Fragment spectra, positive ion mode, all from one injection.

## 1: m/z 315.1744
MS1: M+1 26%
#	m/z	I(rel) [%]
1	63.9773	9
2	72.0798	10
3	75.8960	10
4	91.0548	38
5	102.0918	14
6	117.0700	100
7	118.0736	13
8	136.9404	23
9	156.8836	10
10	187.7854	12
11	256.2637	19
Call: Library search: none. No formula scored well. Low-mass fragments fit 117.0700 C9H9+, 102.0918 C5H12NO+, 91.0548 C7H7+. Commonly read as 91.0548 (benzyl or tropylium), though other structures fit. RT = 6.0 min Energy setting: 30.

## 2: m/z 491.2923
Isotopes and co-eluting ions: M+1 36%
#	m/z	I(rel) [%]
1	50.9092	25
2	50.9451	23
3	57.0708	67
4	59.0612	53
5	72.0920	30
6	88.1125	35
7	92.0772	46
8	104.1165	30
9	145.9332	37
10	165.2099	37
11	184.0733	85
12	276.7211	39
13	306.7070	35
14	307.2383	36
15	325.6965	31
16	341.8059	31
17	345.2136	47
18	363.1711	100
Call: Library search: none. No formula scored well. Low-mass fragments fit 88.1125 C5H14N+, 59.0612 C2H7N2+, 57.0708 C4H9+. RT = 6.0 min Energy setting: 30.

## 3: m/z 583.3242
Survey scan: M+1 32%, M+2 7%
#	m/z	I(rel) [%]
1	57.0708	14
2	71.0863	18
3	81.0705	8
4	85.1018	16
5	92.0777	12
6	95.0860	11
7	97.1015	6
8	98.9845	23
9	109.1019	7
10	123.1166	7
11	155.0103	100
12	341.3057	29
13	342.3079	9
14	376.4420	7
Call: Probably LPI 18:0, C27H53O12P, as [M+H-H2O]+. RT = 6.0 min Energy setting: 30.
Fragment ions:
- 341.3057 C21H41O3+
- 155.0103 C3H8O5P+
- 123.1166 C9H15+
- 109.1019 C8H13+
- 98.9845 H4O4P+
- 97.1015 C7H13+
- 95.0860 C7H11+
- 85.1018 C6H13+
- 81.0705 C6H9+
- 71.0863 C5H11+
- 57.0708 C4H9+

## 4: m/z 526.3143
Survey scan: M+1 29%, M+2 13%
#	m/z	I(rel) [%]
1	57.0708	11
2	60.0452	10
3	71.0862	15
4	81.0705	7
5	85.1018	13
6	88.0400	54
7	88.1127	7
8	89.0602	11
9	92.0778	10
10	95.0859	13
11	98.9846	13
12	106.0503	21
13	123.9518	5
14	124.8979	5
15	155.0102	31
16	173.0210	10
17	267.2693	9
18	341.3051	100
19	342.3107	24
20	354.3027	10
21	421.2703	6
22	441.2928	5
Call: A weak lead: LPS 18:0, C24H48NO9P, [M+H]+. RT = 6.0 min Energy setting: 30.
Fragment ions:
- 354.3027 C21H40NO3+
- 341.3051 C21H41O3+
- 267.2693 C18H35O+
- 173.0210 C3H10O6P+
- 155.0102 C3H8O5P+
- 106.0503 C3H8NO3+
- 98.9846 H4O4P+
- 95.0859 C7H11+
- 89.0602 C4H9O2+
- 88.1127 C5H14N+
- 88.0400 C3H6NO2+
- 85.1018 C6H13+
- 81.0705 C6H9+
- 71.0862 C5H11+
- 60.0452 C2H6NO+
- 57.0708 C4H9+

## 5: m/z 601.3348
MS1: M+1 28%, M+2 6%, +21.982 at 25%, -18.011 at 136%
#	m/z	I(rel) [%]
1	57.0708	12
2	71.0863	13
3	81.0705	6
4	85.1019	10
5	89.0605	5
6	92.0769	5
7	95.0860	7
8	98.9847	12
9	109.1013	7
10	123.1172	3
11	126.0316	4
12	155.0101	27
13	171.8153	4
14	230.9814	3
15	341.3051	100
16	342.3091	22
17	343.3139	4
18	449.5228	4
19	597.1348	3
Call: Probably LPI 18:0, C27H53O12P, as [M+H]+. RT = 6.0 min Energy setting: 30.
Fragment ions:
- 341.3051 C21H41O3+
- 155.0101 C3H8O5P+
- 109.1013 C8H13+
- 98.9847 H4O4P+
- 95.0860 C7H11+
- 89.0605 C4H9O2+
- 85.1019 C6H13+
- 81.0705 C6H9+
- 71.0863 C5H11+
- 57.0708 C4H9+

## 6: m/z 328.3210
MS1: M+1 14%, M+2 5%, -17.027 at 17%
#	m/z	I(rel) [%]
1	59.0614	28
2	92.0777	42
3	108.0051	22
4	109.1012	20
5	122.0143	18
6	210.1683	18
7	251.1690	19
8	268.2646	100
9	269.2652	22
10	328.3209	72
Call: Composition C20H42NO2+; not identified further. RT = 6.1 min Energy setting: 30.

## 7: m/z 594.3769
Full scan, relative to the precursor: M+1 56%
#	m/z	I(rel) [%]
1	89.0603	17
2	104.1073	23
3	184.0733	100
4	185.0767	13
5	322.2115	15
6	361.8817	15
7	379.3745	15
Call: A weak lead: PC 21:1;O, C29H56NO9P, [M+H]+. RT = 6.1 min Energy setting: 30.
Fragment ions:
- 184.0733 C5H15NO4P+
- 104.1073 C5H14NO+
- 89.0603 C4H9O2+

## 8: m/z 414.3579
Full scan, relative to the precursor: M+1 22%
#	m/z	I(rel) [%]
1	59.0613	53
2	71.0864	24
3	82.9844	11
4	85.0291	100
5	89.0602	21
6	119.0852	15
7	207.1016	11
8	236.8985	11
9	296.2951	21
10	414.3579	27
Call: Best ion formula, uncertain: C24H48NO4+. RT = 6.2 min Energy setting: 30.
Fragment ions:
- 414.3579 C24H48NO4+ precursor
- 296.2951 C19H38NO+
- 119.0852 C9H11+
- 85.0291 C4H5O2+
- 71.0864 C5H11+

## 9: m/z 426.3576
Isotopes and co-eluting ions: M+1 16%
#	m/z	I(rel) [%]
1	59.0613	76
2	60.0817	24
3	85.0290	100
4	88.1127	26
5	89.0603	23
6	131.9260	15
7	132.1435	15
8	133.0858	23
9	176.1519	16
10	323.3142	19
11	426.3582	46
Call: Best ion formula, uncertain: C25H48NO4+. Likely class: Fatty Acyls. RT = 6.3 min Energy setting: 30.
Fragment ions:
- 426.3582 C25H48NO4+ precursor
- 88.1127 C5H14N+
- 85.0290 C4H5O2+
- 60.0817 C3H10N+

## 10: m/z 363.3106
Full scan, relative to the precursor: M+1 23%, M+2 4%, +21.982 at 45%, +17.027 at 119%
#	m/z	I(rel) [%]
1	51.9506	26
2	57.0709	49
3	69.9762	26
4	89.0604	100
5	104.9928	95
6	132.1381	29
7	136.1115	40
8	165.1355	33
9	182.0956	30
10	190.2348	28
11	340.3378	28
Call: Best ion formula, uncertain: C20H43O5+. Much of the strong signal is not assigned to this ion. RT = 6.3 min Energy setting: 30.

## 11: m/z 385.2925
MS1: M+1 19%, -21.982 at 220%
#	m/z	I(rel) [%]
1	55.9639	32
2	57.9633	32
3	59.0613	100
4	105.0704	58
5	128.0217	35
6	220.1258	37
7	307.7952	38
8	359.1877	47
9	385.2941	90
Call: Best ion formula, uncertain: C20H42NaO5+. This ion alone may not settle the call. Much of the strong signal is not assigned to this ion. RT = 6.3 min Energy setting: 30.

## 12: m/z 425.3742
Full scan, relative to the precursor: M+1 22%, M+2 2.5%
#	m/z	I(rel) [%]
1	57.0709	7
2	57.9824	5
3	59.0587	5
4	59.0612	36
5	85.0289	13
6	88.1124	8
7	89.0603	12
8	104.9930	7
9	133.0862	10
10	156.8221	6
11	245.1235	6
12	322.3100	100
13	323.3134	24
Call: C25H49N2O3+; most likely C25H48N2O3 as [M+H]+. No structure assigned. RT = 6.3 min Energy setting: 30.

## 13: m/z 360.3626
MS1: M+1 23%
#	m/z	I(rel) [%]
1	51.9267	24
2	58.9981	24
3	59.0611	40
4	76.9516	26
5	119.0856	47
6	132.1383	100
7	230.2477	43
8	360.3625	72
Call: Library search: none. No formula scored well. Low-mass fragments fit 132.1383 C7H18NO+, 119.0856 C9H11+, 59.0611 C2H7N2+. RT = 6.3 min Energy setting: 30.

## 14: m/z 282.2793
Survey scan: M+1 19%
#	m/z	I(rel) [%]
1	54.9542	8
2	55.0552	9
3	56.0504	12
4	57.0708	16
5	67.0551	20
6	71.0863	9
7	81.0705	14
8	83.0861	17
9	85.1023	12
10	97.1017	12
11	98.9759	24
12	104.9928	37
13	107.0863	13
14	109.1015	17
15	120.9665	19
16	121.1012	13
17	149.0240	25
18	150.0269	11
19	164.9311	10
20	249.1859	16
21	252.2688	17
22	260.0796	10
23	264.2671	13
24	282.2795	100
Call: Composition C18H36NO+; not identified further. RT = 6.4 min Energy setting: 30.
Fragment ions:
- 282.2795 C18H36NO+ precursor
- 252.2688 C17H34N+ loss of CH2O
- 121.1012 C9H13+
- 109.1015 C8H13+
- 107.0863 C8H11+
- 97.1017 C7H13+
- 85.1023 C6H13+
- 83.0861 C6H11+
- 81.0705 C6H9+
- 71.0863 C5H11+
- 67.0551 C5H7+
- 57.0708 C4H9+
- 56.0504 C3H6N+
- 55.0552 C4H7+

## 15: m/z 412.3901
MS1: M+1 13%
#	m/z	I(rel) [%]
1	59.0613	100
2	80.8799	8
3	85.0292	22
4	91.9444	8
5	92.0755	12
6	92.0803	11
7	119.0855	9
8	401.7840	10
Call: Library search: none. Formula candidates: C24H50N3O2+, score 0.62. If right, neutral C24H49N3O2, [M+H]+. If C24H50N3O2+: main product ions: 119.0855 C9H11+, 85.0292 C4H5O2+, 59.0613 C2H7N2+. RT = 6.4 min Energy setting: 30.

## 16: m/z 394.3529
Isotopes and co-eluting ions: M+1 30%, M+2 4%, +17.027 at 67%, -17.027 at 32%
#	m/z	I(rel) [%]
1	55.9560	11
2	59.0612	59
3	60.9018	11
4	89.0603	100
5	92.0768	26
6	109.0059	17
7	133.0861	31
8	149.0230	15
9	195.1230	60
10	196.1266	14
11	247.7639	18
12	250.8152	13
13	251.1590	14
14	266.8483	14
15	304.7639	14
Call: Best ion formula, uncertain: C21H48NO5+. RT = 6.6 min Energy setting: 30.

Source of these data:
Organism or sample type: Homo sapiens
Mass spectrometer: Thermo Q Exactive Orbitrap
This injection: material: cultured cells; strain: THP1; genotype: IFITM3 overexpression; group: THP1 Oe-IFITM3; chromatography: Reversed phase; ACQUITY UPLC HSS T3 (150 x 2.1mm,1.8um)
Project: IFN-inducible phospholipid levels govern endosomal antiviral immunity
